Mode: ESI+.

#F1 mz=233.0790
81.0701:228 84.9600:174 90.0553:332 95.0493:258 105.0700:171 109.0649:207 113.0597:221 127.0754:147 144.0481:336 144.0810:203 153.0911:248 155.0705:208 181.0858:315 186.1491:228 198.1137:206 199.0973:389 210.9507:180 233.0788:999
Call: Tentative composition C11H14NaO4+. This scan alone may not settle the call. Estimated probability 0.87. RT = 82 s.
Peak assignments: 81.0701 = C6H9+ (loss of C5H5NaO4); 95.0493 = C6H7O+ (loss of C5H7NaO3); 105.0700 = C8H9+ (loss of C3H5NaO4); 109.0649 = C7H9O+ (loss of C4H5NaO3); 113.0597 = C6H9O2+ (loss of C5H5NaO2); 127.0754 = C7H11O2+ (loss of C4H3NaO2); 153.0911 = C9H13O2+ (loss of C2HNaO2); 155.0705 = C8H11O3+ (loss of C3H3NaO); 181.0858 = C10H13O3+ (loss of CHNaO); 233.0788 = C11H14NaO4+ precursor

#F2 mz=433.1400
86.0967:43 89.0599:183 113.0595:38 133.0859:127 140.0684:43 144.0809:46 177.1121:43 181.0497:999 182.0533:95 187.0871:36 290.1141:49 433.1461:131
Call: Fragments with one fitting formula: 89.0599 C4H9O2+. Possible markers: 89.0599 (polyethylene glycol unit). Formula candidates: C24H21N2O6+, score 0.15. RT = 82 s

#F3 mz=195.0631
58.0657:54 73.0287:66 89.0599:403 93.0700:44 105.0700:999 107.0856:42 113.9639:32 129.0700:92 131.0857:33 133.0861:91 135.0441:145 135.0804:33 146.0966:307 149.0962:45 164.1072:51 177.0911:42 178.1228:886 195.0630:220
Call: Tentative composition C8H12NaO4+. This scan alone may not settle the call. Estimated probability 0.77. RT = 83 s.
Peak assignments: 73.0287 = C3H5O2+ (loss of C5H7NaO2); 89.0599 = C4H9O2+ (loss of C4H3NaO2); 93.0700 = C7H9+ (loss of CH3NaO4); 135.0441 = C8H7O2+ (loss of H5NaO2); 195.0630 = C8H12NaO4+ precursor

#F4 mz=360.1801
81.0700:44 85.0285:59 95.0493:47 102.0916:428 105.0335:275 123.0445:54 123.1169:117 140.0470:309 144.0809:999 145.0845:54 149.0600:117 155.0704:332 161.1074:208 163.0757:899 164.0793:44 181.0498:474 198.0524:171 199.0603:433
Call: Tentative composition C20H26NO5+. Estimated probability 0.55. RT = 83 s.
Chance of each structure for C20H22O5 [M+NH4]+: Di(propylene glycol) dibenzoate, CC(COCC(C)OC(=O)c1ccccc1)OC(=O)c1ccccc1: 0.30; not listed: 0.70
Peak assignments: 81.0700 = C6H9+; 85.0285 = C4H5O2+; 95.0493 = C6H7O+; 102.0916 = C5H12NO+; 105.0335 = C7H5O+; 123.0445 = C7H7O2+; 123.1169 = C9H15+; 140.0470 = C7H8O3+•; 144.0809 = C10H10N+; 149.0600 = C9H9O2+; 155.0704 = C8H11O3+; 163.0757 = C10H11O2+ (loss of C10H15NO3); 181.0498 = C9H9O4+ (loss of C11H17NO); 198.0524 = C9H10O5+•; 199.0603 = C9H11O5+ (loss of C11H15N)

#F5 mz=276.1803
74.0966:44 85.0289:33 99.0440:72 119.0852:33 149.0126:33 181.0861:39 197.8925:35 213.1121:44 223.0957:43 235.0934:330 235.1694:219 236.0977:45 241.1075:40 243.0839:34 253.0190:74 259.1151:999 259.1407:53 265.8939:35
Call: The ion is C13H26NO5+. This scan alone may not settle the call. Much of the strong signal is not assigned to this ion. RT = 83 s

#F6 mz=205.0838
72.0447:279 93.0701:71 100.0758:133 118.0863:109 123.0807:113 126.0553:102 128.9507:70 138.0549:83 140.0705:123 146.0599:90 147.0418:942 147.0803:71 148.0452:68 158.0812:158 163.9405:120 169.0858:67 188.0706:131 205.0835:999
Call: Tentative composition C10H14NaO3+. RT = 83 s

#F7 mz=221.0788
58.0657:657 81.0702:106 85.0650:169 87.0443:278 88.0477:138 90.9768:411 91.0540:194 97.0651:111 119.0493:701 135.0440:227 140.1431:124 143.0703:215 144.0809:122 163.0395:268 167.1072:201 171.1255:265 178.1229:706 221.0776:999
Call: Ion C10H14NaO4+, likely [M+Na]+ of C10H14O4; structure open. RT = 84 s

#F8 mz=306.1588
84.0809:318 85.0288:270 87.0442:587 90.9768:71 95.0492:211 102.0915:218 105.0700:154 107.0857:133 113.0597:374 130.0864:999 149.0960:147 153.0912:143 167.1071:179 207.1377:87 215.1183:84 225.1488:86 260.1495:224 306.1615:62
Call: Fragments with one fitting formula: 107.0857 C8H11+, 105.0700 C8H9+, 87.0442 C4H7O2+, 85.0288 C4H5O2+, 84.0809 C5H10N+. Possible markers: 84.0809 (lysine or pipecolate immonium). RT = 84 s

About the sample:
Source: Homo sapiens
Instrument: Q Exactive
Study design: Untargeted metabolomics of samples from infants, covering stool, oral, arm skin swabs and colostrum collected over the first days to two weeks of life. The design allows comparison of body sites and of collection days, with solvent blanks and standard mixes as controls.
Material: feces
Method: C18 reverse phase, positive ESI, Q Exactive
Extract: ethanol-water (9:1)
Time: day 5
Tags: SEED, untargeted metabolomics, fecal
